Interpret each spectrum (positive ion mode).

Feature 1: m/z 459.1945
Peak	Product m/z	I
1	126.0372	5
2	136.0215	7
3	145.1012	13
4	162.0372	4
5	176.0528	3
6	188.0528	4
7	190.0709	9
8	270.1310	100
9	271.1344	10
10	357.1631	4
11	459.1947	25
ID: Ranked ion formulas (unconfirmed): C24H31N2O5S+, score 0.55. The first would be C24H30N2O5S as [M+H]+. If C24H31N2O5S+: fragment formulas: 270.1310 C17H20NS+, 190.0709 C7H12NO5+, 188.0528 C11H10NS+, 145.1012 C11H13+, 136.0215 C7H6NS+, 126.0372 C6H8NS+. Eluted at 237 s.

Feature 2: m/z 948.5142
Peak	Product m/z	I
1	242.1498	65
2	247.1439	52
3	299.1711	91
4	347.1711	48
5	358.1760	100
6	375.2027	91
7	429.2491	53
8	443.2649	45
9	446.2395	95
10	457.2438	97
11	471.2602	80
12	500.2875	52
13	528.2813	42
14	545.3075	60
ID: Not annotated. Eluted at 201 s.

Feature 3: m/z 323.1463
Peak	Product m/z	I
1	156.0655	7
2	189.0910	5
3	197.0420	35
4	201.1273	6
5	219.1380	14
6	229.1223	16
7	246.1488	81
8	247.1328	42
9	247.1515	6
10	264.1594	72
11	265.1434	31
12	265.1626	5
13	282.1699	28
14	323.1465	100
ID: Ion C15H24NaO6+, likely [M+Na]+ of C15H24O6; structure open. Eluted at 218 s.

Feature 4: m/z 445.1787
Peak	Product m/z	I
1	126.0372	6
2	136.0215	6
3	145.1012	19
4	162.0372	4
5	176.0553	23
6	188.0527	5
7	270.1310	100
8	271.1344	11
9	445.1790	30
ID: Ranked ion formulas (unconfirmed): C23H29N2O5S+, score 0.33. Low-mass fragments fit 145.1012 C11H13+. Eluted at 234 s.

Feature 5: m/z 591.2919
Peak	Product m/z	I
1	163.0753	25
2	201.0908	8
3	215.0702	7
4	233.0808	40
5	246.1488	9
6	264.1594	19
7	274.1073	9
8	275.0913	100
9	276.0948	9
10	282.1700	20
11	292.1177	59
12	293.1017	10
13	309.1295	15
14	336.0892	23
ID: Ranked ion formulas (unconfirmed): C30H43N2O10+, score 0.13. Eluted at 212 s.

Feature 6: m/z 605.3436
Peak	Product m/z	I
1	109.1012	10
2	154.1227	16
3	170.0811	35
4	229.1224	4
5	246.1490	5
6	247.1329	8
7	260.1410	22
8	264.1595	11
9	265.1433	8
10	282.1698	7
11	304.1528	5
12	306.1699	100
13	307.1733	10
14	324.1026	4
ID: Ranked ion formulas (unconfirmed): C32H49N2O9+, score 0.16. Low-mass fragments fit 154.1227 C9H16NO+, 109.1012 C8H13+. Eluted at 239 s.

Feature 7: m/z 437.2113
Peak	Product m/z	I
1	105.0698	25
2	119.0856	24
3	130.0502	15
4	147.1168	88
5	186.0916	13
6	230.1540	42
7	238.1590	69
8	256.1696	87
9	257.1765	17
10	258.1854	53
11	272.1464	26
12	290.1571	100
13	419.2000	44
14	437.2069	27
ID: Ranked ion formulas (unconfirmed): C22H33N2O5S+, score 0.44. Losses from the precursor: H2O to 419.2000. Low-mass fragments fit 147.1168 C11H15+, 130.0502 C5H8NO3+, 119.0856 C9H11+, 105.0698 C8H9+. Eluted at 204 s.

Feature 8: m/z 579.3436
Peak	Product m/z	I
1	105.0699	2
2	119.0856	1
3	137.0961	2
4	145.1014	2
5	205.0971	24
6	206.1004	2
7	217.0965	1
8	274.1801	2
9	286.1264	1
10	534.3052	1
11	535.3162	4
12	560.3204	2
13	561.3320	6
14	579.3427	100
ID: Losses from the precursor: H2O to 561.3320. Low-mass fragments fit 145.1014 C11H13+, 105.0699 C8H9+. Eluted at 204 s.

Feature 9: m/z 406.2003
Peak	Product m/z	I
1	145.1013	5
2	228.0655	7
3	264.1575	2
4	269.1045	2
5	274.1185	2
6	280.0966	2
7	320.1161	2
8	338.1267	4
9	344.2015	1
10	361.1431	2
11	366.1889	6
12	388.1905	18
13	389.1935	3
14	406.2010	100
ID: Losses from the precursor: H2O to 388.1905, C2H7N to 361.1431. Low-mass fragments fit 145.1013 C11H13+. Eluted at 224 s.

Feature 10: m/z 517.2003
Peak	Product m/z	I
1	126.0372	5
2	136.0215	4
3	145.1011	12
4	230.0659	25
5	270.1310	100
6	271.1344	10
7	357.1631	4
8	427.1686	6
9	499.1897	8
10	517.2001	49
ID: Ranked ion formulas (unconfirmed): C26H33N2O7S+, score 0.50. The first would be C26H32N2O7S as [M+H]+. If C26H33N2O7S+: fragments: 499.1897 C26H31N2O6S+, 427.1686 C23H27N2O4S+, 270.1310 C17H20NS+, 230.0659 C9H12NO6+, 145.1011 C11H13+, 126.0372 C6H8NS+. Eluted at 231 s.

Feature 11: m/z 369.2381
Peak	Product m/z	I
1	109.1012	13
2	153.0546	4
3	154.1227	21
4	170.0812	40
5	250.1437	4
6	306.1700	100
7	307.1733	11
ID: Tentative composition C19H33N2O5+. Eluted at 239 s.
Peak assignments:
- 109.1012 = C8H13+
- 153.0546 = C8H9O3+
- 154.1227 = C9H16NO+
- 170.0812 = C8H12NO3+ (loss of C11H21NO2)
- 306.1700 = C17H24NO4+ (loss of C2H9NO)

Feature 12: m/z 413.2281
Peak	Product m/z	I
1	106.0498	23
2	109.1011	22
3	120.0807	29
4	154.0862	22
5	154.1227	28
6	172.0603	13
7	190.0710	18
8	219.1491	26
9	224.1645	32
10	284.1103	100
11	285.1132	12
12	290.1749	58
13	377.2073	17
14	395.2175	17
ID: Losses from the precursor: H2O to 395.2175, 2 H2O to 377.2073. Low-mass fragments fit 154.1227 C9H16NO+, 120.0807 C8H10N+, 109.1011 C8H13+, 106.0498 C3H8NO3+. Commonly read as 120.0807 (phenylalanine immonium), though other structures fit. Eluted at 205 s.

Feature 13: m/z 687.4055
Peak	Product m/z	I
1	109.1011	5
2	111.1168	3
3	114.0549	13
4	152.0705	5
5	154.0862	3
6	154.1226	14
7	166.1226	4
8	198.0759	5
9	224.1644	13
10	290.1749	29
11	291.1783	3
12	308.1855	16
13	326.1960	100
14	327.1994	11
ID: Tentative composition C34H59N2O12+. Likely class: Hydroxy acids and derivatives. This ion alone may not settle the call. Eluted at 225 s.
Peak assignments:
- 109.1011 = C8H13+
- 114.0549 = C5H8NO2+
- 152.0705 = C8H10NO2+
- 154.1226 = C9H16NO+
- 198.0759 = C9H12NO4+
- 224.1644 = C13H22NO2+
- 290.1749 = C17H24NO3+
- 308.1855 = C17H26NO4+
- 326.1960 = C17H28NO5+

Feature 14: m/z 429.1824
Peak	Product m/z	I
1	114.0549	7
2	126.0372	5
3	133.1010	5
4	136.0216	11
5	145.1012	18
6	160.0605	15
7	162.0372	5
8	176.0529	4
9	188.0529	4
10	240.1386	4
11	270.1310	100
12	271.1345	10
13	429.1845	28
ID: Low-mass fragments fit 145.1012 C11H13+, 114.0549 C5H8NO2+. Eluted at 215 s.

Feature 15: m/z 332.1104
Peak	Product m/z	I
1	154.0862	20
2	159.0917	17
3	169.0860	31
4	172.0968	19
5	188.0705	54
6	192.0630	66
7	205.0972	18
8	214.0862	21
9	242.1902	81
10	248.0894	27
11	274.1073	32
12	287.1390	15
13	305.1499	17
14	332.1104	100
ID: Ion C15H19NNaO6+, likely [M+Na]+ of C15H19NO6; structure open. This ion alone may not settle the call. Eluted at 204 s.
Peak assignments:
- 154.0862 = C8H12NO2+ (loss of C7H7NaO4)
- 169.0860 = C9H13O3+ (loss of C6H6NNaO3)
- 172.0968 = C8H14NO3+ (loss of C7H5NaO3)
- 188.0705 = C11H10NO2+ (loss of C4H9NaO4)
- 192.0630 = C8H11NNaO3+ (loss of C7H8O3)
- 214.0862 = C13H12NO2+ (loss of C2H7NaO4)
- 248.0894 = C11H15NNaO4+ (loss of C4H4O2)
- 274.1073 = C15H16NO4+ (loss of H3NaO2)
- 332.1104 = C15H19NNaO6+ (precursor)

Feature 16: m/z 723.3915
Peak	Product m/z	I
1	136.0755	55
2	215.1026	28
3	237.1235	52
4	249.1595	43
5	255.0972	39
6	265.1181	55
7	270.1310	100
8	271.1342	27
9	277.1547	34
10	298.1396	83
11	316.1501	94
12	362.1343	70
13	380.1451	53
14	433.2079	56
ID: Ranked ion formulas (unconfirmed): C33H59N2O15+, score 0.08. Eluted at 207 s.

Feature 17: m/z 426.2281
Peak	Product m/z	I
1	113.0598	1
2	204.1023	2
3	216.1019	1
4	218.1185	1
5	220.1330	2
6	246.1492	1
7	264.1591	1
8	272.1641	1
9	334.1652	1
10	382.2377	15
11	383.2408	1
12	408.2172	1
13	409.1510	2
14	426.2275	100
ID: Tentative composition C25H32NO5+. Eluted at 204 s.
Peak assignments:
- 113.0598 = C6H9O2+
- 204.1023 = C12H14NO2+
- 216.1019 = C13H14NO2+
- 218.1185 = C13H16NO2+
- 220.1330 = C13H18NO2+
- 246.1492 = C15H20NO2+ (loss of C10H12O3)
- 264.1591 = C15H22NO3+ (loss of C10H10O2)
- 272.1641 = C17H22NO2+ (loss of C8H10O3)
- 334.1652 = C18H24NO5+ (loss of C7H8)
- 382.2377 = C24H32NO3+ (loss of CO2)
- 408.2172 = C25H30NO4+ (loss of H2O)
- 426.2275 = C25H32NO5+ (precursor)

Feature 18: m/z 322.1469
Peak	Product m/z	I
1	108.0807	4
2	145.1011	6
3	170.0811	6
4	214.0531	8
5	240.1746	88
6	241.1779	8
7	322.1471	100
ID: Tentative composition C17H24NO3S+. Eluted at 234 s.
Peak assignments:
- 108.0807 = C7H10N+
- 145.1011 = C11H13+ (loss of C6H11NO3S)
- 170.0811 = C8H12NO3+ (loss of C9H12S)
- 214.0531 = C9H12NO3S+ (loss of C8H12)
- 240.1746 = C17H22N+ (loss of H2O3S)
- 322.1471 = C17H24NO3S+ (precursor)
Ranked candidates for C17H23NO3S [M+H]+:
- Cc1cccc(NS(=O)(=O)CC23CCC(CC2=O)C3(C)C)c1 0.14
- Cc1ccc(NS(=O)(=O)CC23CCC(CC2=O)C3(C)C)cc1 0.07
- CCC(N1C=CC(CCCc2ccccc2)=CC1)S(=O)(=O)O 0.06
- something else 0.73

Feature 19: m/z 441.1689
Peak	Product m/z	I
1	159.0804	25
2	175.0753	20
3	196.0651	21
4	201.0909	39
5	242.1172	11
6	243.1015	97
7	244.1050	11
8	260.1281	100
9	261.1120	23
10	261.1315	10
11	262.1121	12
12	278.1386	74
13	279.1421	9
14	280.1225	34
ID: Ranked ion formulas (unconfirmed): C20H29N2O7S+, score 0.14. Eluted at 201 s.

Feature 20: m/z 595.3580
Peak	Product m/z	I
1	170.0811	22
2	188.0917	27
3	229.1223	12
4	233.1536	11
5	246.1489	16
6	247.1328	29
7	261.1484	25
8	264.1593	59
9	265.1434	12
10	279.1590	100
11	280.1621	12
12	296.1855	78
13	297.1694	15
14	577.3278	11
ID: Ranked ion formulas (unconfirmed): C31H51N2O9+, score 0.26. Eluted at 229 s.

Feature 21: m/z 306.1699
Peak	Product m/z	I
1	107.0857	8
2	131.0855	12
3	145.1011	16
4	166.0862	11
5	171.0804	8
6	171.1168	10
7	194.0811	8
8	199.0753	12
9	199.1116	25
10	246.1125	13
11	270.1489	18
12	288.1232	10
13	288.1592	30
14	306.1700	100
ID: [M+H]+ of C17H23NO4; best candidate, uncertain: Iqalisetin A, CC1NC(=O)C(=C(O)C2C(C)C=CC3CC(O)CCC32)C1=O. Eluted at 204 s.
Peak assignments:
- 107.0857 = C8H11+ (loss of C9H13NO4)
- 131.0855 = C10H11+ (loss of C7H13NO4)
- 145.1011 = C11H13+ (loss of C6H11NO4)
- 166.0862 = C9H12NO2+ (loss of C8H12O2)
- 171.0804 = C12H11O+ (loss of C5H13NO3)
- 171.1168 = C13H15+ (loss of C4H9NO4)
- 194.0811 = C10H12NO3+ (loss of C7H12O)
- 199.1116 = C14H15O+ (loss of C3H9NO3)
- 246.1125 = C14H16NO3+ (loss of C3H8O)
- 270.1489 = C17H20NO2+ (loss of 2 H2O)
- 288.1592 = C17H22NO3+ (loss of H2O)
- 306.1700 = C17H24NO4+ (precursor)
Ranked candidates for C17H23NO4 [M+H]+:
- Iqalisetin A, CC1NC(=O)C(=C(O)C2C(C)C=CC3CC(O)CCC32)C1=O 0.54
- CC1=CC2CC3(O)C(=CC(=O)N3CC(=O)O)C(C)(C)C2CC1 0.06
- something else 0.40

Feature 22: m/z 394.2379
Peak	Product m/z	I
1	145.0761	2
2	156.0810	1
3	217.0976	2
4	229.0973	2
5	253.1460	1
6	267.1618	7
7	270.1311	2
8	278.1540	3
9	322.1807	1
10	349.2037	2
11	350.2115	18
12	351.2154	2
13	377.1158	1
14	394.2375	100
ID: Tentative composition C25H32NO3+. Eluted at 212 s.
Peak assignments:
- 156.0810 = C11H10N+
- 267.1618 = C18H21NO+•
- 278.1540 = C19H20NO+ (loss of C6H12O2)
- 322.1807 = C21H24NO2+ (loss of C4H8O)
- 349.2037 = C23H27NO2+•
- 350.2115 = C23H28NO2+ (loss of C2H4O)
- 394.2375 = C25H32NO3+ (precursor)

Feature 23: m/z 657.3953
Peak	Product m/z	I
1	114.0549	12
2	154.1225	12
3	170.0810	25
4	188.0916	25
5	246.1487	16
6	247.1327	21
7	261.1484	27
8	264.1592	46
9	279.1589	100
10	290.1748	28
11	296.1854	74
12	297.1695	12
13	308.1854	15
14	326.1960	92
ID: Ranked ion formulas (unconfirmed): C33H57N2O11+, score 0.52. If C33H57N2O11+: peaks explained: 326.1960 C17H28NO5+, 308.1854 C17H26NO4+, 297.1695 C16H25O5+, 296.1854 C16H26NO4+, 290.1748 C17H24NO3+, 279.1589 C16H23O4+, 264.1592 C15H22NO3+, 261.1484 C16H21O3+, 247.1327 C15H19O3+, 246.1487 C15H20NO2+, 188.0916 C8H14NO4+, 170.0810 C8H12NO3+, 154.1225 C9H16NO+, 114.0549 C5H8NO2+. Eluted at 227 s.

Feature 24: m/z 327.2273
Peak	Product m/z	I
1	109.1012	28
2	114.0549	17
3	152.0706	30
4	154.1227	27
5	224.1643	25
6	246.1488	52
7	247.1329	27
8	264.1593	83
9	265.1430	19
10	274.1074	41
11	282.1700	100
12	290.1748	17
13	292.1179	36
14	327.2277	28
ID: Ranked ion formulas (unconfirmed): C17H31N2O4+, score 0.16. Losses from the precursor: C2H7N to 282.1700. Low-mass fragments fit 154.1227 C9H16NO+, 152.0706 C8H10NO2+, 114.0549 C5H8NO2+, 109.1012 C8H13+. Eluted at 219 s.

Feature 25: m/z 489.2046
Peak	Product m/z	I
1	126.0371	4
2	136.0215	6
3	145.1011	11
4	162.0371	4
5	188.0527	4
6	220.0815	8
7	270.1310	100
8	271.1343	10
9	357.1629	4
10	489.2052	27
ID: Ranked ion formulas (unconfirmed): C25H33N2O6S+, score 0.13. Low-mass fragments fit 145.1011 C11H13+. Eluted at 229 s.

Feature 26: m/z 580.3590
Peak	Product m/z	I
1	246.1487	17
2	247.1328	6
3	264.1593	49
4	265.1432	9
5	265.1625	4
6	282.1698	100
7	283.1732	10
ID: Tentative composition C30H50N3O8+. Eluted at 221 s.
Peak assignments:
- 246.1487 = C15H20NO2+
- 247.1328 = C15H19O3+
- 264.1593 = C15H22NO3+
- 265.1432 = C15H21O4+
- 282.1698 = C15H24NO4+

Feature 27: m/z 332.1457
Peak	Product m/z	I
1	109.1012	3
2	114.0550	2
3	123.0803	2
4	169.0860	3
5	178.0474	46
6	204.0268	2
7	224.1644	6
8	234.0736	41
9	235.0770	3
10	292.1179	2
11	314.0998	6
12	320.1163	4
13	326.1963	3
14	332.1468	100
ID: Ranked ion formulas (unconfirmed): C13H22N3O7+, score 0.10. Low-mass fragments fit 109.1012 C8H13+. Eluted at 234 s.

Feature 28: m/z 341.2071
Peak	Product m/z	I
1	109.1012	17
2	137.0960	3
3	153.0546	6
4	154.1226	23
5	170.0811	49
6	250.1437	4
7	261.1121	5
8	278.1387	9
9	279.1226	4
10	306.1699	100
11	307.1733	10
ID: Tentative composition C17H29N2O5+. Eluted at 238 s.
Peak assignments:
- 109.1012 = C8H13+
- 153.0546 = C8H9O3+ (loss of C9H20N2O2)
- 154.1226 = C9H16NO+ (loss of C8H13NO4)
- 170.0811 = C8H12NO3+ (loss of C9H17NO2)
- 250.1437 = C14H20NO3+ (loss of C3H9NO2)
- 278.1387 = C15H20NO4+ (loss of C2H9NO)
- 306.1699 = C17H24NO4+ (loss of H2O + NH3)

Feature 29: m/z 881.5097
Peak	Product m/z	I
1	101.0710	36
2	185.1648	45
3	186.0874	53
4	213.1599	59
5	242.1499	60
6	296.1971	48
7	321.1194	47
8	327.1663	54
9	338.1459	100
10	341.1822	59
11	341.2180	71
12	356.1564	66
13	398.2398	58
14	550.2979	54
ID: Low-mass fragments fit 101.0710 C4H9N2O+. Eluted at 212 s.

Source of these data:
Organism: Streptomyces sp.
Instrument: Q Exactive
Preparation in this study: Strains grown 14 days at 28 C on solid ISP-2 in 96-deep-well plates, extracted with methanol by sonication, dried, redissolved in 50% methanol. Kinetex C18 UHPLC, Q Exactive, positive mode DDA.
Study design: Culture extracts of about 100 Streptomyces strains grown on ISP-2 agar medium were profiled by untargeted LC-MS/MS to expand public MS/MS data on actinomycete natural products. The design is a survey of many strains, with no treatment comparison.
Time: 14 days
Medium: ISP-2 agar
Extract: methanol
Method: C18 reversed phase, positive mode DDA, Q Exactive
Material: culture extract
Title: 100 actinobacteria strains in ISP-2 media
